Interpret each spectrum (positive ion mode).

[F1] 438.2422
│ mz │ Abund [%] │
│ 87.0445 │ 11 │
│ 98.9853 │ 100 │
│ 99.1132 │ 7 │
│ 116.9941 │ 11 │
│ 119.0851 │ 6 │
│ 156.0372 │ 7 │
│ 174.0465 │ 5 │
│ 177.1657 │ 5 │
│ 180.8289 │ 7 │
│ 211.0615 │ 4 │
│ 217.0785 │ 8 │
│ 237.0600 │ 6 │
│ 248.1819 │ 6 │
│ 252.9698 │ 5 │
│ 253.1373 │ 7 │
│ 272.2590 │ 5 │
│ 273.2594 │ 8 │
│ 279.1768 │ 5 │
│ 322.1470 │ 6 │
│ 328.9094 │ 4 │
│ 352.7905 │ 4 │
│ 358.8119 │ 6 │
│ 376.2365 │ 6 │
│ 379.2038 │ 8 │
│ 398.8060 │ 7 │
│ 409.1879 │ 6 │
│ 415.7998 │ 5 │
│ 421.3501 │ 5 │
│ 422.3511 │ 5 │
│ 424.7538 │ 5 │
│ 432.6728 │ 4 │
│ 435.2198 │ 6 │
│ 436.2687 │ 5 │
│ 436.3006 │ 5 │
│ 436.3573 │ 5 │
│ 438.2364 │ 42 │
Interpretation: By mass alone: 119.0851 C9H11+, 87.0445 C4H7O2+. No confident formula. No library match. Observed at 583 s.

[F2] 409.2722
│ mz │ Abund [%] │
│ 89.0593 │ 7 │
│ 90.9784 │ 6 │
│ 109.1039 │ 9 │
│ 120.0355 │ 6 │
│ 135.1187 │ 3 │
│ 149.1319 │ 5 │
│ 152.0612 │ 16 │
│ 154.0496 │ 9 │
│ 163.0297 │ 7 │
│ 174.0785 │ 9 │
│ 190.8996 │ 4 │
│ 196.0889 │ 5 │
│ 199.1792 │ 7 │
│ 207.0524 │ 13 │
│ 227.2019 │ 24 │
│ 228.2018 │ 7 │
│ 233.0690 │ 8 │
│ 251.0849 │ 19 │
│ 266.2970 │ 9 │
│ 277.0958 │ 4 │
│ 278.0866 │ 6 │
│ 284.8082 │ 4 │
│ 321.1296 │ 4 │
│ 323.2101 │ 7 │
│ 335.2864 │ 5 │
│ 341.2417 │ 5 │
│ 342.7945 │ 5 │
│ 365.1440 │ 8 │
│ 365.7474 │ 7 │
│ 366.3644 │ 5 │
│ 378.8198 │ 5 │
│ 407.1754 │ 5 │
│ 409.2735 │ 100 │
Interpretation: By mass alone: 149.1319 C11H17+, 89.0593 C4H9O2+. No confident formula. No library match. Observed at 538 s.

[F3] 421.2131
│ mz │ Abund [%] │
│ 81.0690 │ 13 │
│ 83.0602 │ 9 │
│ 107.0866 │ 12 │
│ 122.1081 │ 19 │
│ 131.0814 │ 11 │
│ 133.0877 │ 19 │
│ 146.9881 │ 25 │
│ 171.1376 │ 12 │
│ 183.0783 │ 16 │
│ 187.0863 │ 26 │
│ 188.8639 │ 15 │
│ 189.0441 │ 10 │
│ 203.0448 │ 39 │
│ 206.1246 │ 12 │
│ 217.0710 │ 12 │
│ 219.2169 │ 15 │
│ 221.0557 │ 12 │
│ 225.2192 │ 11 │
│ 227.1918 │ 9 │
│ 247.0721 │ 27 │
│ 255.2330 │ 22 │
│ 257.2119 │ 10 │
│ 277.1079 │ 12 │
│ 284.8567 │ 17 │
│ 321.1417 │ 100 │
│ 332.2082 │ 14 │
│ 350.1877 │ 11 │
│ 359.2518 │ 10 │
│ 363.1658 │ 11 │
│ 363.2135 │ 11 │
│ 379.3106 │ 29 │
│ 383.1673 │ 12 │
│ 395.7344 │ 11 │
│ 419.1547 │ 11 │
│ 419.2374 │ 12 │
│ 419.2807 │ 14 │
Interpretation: By mass alone: 83.0602 C4H7N2+, 81.0690 C6H9+. No confident formula. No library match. Observed at 563 s.

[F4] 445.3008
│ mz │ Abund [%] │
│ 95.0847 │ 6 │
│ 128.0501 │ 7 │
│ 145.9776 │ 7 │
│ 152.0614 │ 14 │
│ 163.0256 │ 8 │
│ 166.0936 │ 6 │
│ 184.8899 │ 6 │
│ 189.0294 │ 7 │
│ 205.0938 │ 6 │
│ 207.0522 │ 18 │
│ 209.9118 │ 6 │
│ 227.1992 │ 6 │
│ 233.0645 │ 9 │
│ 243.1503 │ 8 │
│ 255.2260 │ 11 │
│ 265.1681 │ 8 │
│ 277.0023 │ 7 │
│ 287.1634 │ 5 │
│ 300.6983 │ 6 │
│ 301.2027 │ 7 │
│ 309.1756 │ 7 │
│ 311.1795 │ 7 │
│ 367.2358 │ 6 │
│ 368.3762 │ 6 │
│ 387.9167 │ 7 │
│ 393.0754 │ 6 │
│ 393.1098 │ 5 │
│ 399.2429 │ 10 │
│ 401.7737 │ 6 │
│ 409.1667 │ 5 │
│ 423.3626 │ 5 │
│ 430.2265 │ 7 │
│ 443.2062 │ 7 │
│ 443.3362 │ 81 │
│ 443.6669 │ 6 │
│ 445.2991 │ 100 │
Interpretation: By mass alone: 128.0501 C9H6N+, 95.0847 C7H11+. No confident formula. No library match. Observed at 560 s.

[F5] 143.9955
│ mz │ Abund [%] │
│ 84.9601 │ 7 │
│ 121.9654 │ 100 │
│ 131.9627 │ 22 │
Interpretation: Likely inorganic or metal-containing ion. Confidence 0.80. Observed at 598 s.

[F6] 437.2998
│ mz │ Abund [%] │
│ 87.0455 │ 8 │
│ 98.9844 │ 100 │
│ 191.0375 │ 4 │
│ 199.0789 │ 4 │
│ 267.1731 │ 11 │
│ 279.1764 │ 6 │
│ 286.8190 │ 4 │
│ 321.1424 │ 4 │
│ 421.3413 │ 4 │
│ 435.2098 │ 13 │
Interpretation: Ion formula probably C22H46O6P+. This scan alone may not settle the call. Confidence 0.79. Observed at 590 s.
Possible structures for C22H45O6P [M+H]+ (probability): 22-phosphonooxydocosanoic acid, O=C(O)CCCCCCCCCCCCCCCCCCCCCOP(=O)(O)O, p=10%; C=CC(CC)(CCCCO)CCCCOCCCCC(CC)(CC)OP(=O)(O)O, p=3%; other, p=87%

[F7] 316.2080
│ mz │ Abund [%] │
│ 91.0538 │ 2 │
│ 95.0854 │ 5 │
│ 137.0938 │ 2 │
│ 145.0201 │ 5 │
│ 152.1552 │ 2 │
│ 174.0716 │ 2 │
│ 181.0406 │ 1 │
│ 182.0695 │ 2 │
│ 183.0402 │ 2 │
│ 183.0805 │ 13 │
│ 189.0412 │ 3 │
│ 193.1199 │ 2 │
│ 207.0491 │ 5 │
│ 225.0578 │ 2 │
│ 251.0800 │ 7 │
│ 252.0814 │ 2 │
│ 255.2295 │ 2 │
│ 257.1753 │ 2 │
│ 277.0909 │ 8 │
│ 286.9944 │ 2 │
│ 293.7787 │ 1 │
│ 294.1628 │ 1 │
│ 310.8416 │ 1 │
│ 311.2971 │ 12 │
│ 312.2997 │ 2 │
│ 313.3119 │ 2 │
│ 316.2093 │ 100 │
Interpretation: By mass alone: 95.0854 C7H11+, 91.0538 C7H7+. No confident formula. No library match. Observed at 487 s.

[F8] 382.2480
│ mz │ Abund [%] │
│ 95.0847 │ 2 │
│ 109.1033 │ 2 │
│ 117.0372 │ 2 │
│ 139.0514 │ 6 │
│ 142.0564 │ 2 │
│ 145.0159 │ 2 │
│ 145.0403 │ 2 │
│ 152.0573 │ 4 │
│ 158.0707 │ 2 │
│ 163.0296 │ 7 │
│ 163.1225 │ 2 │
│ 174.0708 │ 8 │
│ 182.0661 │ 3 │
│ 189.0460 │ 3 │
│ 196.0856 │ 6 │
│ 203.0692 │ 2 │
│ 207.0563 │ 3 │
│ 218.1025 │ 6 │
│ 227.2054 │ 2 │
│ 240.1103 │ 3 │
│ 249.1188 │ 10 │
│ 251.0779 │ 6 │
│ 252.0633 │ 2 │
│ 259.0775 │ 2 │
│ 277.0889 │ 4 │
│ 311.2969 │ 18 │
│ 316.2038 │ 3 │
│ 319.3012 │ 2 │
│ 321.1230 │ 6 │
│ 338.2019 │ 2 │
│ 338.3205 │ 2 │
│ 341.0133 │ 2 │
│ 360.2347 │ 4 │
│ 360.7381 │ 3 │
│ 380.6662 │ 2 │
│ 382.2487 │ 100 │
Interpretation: By mass alone: 163.1225 C10H15N2+, 95.0847 C7H11+. No confident formula. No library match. Observed at 484 s.

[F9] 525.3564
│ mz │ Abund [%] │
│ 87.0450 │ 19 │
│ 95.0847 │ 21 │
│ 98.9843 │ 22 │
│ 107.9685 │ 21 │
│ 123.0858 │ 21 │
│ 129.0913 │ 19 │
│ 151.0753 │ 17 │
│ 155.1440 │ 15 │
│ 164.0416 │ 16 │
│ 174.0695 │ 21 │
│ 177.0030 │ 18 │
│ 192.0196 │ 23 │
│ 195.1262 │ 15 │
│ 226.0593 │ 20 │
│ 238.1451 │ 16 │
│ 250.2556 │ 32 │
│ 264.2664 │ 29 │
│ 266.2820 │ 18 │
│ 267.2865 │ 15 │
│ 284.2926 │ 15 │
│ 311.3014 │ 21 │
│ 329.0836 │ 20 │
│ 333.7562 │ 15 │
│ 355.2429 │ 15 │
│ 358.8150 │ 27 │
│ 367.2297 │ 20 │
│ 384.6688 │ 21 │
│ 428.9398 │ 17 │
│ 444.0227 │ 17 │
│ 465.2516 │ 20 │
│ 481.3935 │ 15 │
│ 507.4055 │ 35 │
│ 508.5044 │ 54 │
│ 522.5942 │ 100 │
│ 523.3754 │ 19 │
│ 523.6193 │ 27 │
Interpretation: By mass alone: 129.0913 C7H13O2+, 95.0847 C7H11+. No confident formula. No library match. Observed at 580 s.

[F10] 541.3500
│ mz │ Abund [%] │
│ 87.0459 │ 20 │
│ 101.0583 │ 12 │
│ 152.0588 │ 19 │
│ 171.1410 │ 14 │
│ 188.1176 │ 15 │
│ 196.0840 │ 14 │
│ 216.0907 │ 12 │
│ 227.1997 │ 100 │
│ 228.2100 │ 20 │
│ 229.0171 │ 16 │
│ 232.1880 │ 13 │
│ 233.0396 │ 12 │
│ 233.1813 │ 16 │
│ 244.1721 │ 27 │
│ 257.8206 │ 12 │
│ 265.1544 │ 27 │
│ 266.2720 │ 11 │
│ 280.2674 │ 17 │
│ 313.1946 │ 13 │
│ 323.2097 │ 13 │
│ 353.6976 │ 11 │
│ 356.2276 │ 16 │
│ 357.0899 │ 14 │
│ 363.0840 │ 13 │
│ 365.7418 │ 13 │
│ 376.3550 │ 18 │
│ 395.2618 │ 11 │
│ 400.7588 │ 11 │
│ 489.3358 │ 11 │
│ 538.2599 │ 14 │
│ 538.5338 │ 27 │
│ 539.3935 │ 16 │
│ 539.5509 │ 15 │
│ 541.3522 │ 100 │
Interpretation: Ion formula probably C28H54KO7+. This ion alone may not settle the call. Observed at 523 s.

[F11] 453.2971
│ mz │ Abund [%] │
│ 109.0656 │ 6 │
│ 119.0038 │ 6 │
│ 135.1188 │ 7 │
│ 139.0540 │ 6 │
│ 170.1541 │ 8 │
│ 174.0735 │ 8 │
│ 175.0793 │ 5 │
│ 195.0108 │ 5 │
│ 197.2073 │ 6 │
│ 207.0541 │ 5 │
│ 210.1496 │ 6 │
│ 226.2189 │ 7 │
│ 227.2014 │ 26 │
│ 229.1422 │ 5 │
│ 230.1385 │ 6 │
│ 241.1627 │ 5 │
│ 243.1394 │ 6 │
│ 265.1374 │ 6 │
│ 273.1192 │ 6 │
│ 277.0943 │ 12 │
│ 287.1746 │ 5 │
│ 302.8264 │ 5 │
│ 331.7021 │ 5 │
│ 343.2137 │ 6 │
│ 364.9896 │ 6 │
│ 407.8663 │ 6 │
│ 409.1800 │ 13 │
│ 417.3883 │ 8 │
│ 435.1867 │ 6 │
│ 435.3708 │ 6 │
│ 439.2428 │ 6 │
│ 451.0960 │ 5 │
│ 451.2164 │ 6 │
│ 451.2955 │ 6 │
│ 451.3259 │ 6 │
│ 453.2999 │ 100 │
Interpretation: By mass alone: 170.1541 C10H20NO+, 109.0656 C7H9O+. No confident formula. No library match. Observed at 531 s.

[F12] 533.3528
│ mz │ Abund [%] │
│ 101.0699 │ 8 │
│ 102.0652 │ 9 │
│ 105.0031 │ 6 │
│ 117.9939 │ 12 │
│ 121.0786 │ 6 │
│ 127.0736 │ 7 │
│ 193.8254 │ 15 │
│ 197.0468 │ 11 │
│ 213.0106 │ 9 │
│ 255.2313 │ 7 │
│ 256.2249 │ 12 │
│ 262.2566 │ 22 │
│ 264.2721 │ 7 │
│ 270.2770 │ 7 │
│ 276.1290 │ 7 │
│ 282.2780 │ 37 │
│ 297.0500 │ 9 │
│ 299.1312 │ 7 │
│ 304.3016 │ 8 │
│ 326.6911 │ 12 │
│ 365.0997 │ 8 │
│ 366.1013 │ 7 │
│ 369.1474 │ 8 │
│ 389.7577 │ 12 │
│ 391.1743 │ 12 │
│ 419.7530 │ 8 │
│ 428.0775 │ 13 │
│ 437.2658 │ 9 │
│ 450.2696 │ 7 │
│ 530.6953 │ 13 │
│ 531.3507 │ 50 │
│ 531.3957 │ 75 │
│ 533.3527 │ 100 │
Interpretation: By mass alone: 102.0652 C3H8N3O+, 101.0699 C4H9N2O+. No confident formula. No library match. Observed at 551 s.

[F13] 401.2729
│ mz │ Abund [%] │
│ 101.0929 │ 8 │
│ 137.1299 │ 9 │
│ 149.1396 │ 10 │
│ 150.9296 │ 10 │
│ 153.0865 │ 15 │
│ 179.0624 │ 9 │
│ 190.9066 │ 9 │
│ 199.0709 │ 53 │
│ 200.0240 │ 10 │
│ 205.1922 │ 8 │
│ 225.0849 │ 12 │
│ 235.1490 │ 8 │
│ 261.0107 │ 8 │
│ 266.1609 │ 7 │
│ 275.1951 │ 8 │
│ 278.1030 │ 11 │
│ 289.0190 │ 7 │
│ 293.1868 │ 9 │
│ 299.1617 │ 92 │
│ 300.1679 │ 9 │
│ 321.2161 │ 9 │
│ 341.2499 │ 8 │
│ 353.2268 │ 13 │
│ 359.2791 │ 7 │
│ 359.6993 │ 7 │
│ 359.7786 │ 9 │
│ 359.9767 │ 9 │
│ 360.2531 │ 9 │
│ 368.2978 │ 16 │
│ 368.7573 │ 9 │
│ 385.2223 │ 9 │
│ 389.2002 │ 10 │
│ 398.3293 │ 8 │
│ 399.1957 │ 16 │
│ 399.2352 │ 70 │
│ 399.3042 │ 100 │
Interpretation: By mass alone: 149.1396 C5H17N4O+. No confident formula. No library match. Observed at 566 s.

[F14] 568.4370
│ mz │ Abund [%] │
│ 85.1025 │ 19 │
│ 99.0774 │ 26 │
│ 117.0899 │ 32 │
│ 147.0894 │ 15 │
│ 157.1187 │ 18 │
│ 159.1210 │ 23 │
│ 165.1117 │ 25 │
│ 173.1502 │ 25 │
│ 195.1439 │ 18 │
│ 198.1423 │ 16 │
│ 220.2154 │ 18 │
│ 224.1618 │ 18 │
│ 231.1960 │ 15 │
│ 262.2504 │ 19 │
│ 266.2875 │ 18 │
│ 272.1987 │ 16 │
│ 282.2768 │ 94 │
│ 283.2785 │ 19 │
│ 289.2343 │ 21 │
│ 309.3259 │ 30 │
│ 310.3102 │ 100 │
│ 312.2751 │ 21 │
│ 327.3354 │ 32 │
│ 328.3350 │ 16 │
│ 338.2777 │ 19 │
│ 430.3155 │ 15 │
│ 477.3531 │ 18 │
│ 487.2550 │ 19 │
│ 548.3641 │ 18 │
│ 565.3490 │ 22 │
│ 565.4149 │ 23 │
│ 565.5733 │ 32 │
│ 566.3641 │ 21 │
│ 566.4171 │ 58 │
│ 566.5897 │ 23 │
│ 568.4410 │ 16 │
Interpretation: Assigned ions: 310.3102 C20H40NO+, 282.2768 C18H36NO+. Ion formula probably C36H58NO4+. Observed at 513 s.

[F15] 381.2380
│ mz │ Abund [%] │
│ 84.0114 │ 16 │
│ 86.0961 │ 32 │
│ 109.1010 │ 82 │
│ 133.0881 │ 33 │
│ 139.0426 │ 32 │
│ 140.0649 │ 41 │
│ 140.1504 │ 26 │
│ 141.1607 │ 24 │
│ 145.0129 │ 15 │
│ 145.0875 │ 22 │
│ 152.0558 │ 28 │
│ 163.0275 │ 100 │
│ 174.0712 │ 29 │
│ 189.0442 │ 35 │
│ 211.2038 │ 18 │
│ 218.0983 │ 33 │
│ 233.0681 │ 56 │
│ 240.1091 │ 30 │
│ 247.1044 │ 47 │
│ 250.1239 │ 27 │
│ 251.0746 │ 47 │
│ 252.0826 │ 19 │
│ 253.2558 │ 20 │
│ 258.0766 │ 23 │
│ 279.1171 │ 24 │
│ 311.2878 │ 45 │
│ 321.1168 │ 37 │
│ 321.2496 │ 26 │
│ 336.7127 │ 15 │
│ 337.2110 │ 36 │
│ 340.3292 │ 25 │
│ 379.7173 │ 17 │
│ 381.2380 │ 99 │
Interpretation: By mass alone: 109.1010 C8H13+, 86.0961 C5H12N+. No confident formula. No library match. Observed at 486 s.

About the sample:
Source: Homo sapiens
MS platform: maXis
Preparation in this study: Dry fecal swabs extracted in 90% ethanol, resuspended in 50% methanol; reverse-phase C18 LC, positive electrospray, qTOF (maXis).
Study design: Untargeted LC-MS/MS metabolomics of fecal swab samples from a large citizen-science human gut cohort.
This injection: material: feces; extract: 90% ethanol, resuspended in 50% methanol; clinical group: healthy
Data set: AmericanGut3K dataset
Keywords: Fecal
Accession: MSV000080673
